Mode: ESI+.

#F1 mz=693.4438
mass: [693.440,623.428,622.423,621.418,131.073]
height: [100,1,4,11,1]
ion: ["precursor",null,null,"C30H62NaO11+",null]
ID: Likely formula C33H66O13 ([M+Na]+, ion C33H66NaO13+). This ion alone may not settle the call. tR 366 s.

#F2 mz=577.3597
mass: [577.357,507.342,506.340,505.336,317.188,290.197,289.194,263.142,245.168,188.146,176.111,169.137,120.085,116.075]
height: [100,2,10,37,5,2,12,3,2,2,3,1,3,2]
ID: Likely formula C27H54O11 ([M+Na]+, ion C27H54NaO11+). Class: Organooxygen compounds. This ion alone may not settle the call. tR 329 s.

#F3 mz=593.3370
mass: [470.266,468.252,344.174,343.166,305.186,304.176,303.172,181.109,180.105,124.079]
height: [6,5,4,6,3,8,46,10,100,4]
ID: Ion formula C33H45N4O6+; adduct and structure open. tR 333 s.

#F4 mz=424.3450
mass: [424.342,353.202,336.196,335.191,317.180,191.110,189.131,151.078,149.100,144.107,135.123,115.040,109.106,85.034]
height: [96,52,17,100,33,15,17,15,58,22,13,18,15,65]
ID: Tentative composition C25H46NO4+. This scan alone may not settle the call. Much of the strong signal is not assigned to this ion. tR 403 s.

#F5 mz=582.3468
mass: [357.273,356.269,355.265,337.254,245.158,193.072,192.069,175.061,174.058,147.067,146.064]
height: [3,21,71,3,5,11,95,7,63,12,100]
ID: Ion formula C34H48NO7+; adduct and structure open. This scan alone may not settle the call. Much of the strong signal is not assigned to this ion. tR 377 s.

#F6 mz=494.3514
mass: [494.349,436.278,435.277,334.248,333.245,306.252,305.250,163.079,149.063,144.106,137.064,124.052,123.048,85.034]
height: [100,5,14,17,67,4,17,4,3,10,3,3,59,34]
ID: Tentative composition C28H48NO6+. This scan alone may not settle the call. tR 344 s.

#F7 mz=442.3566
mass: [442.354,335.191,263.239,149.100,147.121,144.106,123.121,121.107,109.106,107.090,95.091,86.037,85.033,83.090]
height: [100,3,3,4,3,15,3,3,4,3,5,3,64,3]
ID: Tentative composition C25H48NO5+. tR 346 s.

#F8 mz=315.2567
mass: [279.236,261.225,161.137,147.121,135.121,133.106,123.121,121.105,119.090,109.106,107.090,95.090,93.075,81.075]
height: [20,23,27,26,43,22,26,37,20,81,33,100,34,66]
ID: Likely formula C18H34O4 ([M+H]+, ion C18H35O4+). Much of the strong signal is not assigned to this ion. tR 349 s.

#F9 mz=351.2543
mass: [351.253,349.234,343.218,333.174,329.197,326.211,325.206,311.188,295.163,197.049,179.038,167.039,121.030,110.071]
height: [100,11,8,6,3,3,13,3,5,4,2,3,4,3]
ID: Ion formula C19H36NaO4+; adduct and structure open. This ion alone may not settle the call. tR 396 s.

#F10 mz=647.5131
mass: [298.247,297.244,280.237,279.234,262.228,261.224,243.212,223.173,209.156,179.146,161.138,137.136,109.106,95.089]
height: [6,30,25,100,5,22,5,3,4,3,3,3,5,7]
ion: [null,"C18H33O3+",null,"C18H31O2+",null,"C18H29O+","C18H27+",null,null,null,null,null,null,null]
ID: Tentative composition C36H71O9+. tR 377 s.

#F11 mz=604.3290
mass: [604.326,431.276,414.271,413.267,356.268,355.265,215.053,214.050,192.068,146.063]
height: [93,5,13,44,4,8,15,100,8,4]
ion: ["precursor",null,null,"C24H38NaO4+",null,null,null,null,"C10H10NO3+",null]
ID: Tentative composition C34H47NNaO7+. tR 379 s.
Ranked candidates for C34H47NO7 [M+Na]+: CC(CCC(=O)O)C1CCC2C3C(O)CC4CC(OC(=O)CC5C(=O)Nc6ccccc65)CCC4(C)C3CC(O)C12C (in silico) 0.23; other 0.77

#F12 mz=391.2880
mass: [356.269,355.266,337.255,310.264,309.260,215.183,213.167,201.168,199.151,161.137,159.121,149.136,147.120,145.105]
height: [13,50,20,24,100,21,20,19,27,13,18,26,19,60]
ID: Ion formula C24H39O4+; adduct and structure open. This scan alone may not settle the call. Much of the strong signal is not assigned to this ion. tR 354 s.

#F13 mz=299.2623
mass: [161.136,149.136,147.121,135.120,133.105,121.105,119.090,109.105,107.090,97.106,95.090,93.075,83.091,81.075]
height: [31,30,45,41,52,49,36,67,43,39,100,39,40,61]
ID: Ion formula C18H35O3+; adduct and structure open. This scan alone may not settle the call. Much of the strong signal is not assigned to this ion. tR 408 s.

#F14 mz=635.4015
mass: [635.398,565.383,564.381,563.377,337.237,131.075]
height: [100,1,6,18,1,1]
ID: Likely formula C30H60O12 ([M+Na]+, ion C30H60NaO12+). This ion alone may not settle the call. tR 351 s.

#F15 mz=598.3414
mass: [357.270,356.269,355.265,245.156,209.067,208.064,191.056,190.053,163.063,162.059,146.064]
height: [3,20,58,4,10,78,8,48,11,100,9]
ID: Ranked ion formulas (unconfirmed): C31H52NO8S+ 0.11. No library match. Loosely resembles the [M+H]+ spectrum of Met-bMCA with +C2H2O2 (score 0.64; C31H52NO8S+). tR 362 s.

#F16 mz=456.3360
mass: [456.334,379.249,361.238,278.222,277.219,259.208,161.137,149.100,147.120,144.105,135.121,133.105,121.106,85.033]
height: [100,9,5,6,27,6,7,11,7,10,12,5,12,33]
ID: Tentative composition C25H46NO6+. tR 337 s.

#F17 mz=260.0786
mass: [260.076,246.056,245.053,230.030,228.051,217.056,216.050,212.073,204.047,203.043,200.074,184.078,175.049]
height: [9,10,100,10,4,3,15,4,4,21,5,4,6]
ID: Ranked ion formulas (unconfirmed): C10H14NO7+ 0.58. Top candidate: [M+H]+ of C10H13NO7. Assuming C10H14NO7+: assigned ions: 230.030 C8H8NO7+, 228.051 C9H10NO6+, 216.050 C8H10NO6+. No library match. tR 364 s.

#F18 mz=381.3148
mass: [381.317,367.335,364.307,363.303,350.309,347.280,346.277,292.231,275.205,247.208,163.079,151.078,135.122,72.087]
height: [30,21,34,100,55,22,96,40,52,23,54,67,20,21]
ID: Tentative composition C22H41N2O3+. This scan alone may not settle the call. tR 326 s.

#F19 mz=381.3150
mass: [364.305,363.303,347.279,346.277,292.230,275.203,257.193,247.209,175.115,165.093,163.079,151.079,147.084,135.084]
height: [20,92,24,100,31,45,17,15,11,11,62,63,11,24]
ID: Tentative composition C22H41N2O3+. This scan alone may not settle the call. Much of the strong signal is not assigned to this ion. tR 321 s.

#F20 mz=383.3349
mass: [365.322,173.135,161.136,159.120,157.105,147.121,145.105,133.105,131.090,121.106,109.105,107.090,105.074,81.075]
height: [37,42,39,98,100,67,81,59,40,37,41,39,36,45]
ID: Ion formula C27H43O+; adduct and structure open. Much of the strong signal is not assigned to this ion. tR 406 s.

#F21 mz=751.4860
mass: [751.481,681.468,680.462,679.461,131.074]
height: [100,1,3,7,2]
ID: Tentative composition C36H72NaO14+. This ion alone may not settle the call. tR 382 s.

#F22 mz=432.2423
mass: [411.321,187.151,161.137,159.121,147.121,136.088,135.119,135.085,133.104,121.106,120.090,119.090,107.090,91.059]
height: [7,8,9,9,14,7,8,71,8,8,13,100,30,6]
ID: Tentative composition C24H34NO6+. Much of the strong signal is not assigned to this ion. tR 361 s.

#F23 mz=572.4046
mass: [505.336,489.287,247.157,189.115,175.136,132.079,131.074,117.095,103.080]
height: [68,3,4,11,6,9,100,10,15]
ion: ["C26H49O9+",null,null,null,null,null,null,null,null]
ID: Ion formula C27H58NO11+; adduct and structure open. Class: Organooxygen compounds. This scan alone may not settle the call. tR 330 s.

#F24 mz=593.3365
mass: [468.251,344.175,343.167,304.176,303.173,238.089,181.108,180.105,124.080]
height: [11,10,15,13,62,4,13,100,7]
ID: Ion formula C33H45N4O6+; adduct and structure open. tR 332 s.

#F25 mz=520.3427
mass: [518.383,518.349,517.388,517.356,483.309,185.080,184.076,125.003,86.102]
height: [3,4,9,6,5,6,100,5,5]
ion: [null,null,null,null,null,null,"C12H10NO+",null,null]
ID: Probably LPC 18:2, C26H50NO7P, as [M+H]+. tR 384 s.

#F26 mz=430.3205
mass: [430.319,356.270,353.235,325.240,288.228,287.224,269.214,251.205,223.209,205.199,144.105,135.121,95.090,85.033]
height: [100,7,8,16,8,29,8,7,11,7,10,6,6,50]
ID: Tentative composition C23H44NO6+. This scan alone may not settle the call. tR 325 s.

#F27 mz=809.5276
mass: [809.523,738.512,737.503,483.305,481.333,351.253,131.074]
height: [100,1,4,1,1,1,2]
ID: Likely formula C39H78O15 ([M+Na]+, ion C39H78NaO15+). This ion alone may not settle the call. tR 401 s.

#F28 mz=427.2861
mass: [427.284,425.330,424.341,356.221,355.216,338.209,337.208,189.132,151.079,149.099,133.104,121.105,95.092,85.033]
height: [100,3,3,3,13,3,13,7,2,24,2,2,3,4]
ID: Ion formula C25H40NaO4+; adduct and structure open. This ion alone may not settle the call. tR 409 s.

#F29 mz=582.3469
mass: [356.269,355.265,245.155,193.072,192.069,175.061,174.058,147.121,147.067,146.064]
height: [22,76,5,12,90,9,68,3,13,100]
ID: Tentative composition C30H50N3O6S+. What was isolated is the M+2 isotope of that ion. tR 378 s.

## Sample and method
Sample origin: Mus musculus
Mass spectrometer: impact
Preparation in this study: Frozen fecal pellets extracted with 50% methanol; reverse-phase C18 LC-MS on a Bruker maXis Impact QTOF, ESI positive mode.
Infection phase: post
Latitude and longitude as deposited: 32.84 N, 117.26 W
Treatment: uninfected control
Material: feces
Extract: 50% methanol
Time: day 64 post-infection
Health: healthy
Method: LC-MS C18 positive ESI, maXis Impact
Keywords: Chagas, fecal, Trypanosoma cruzi
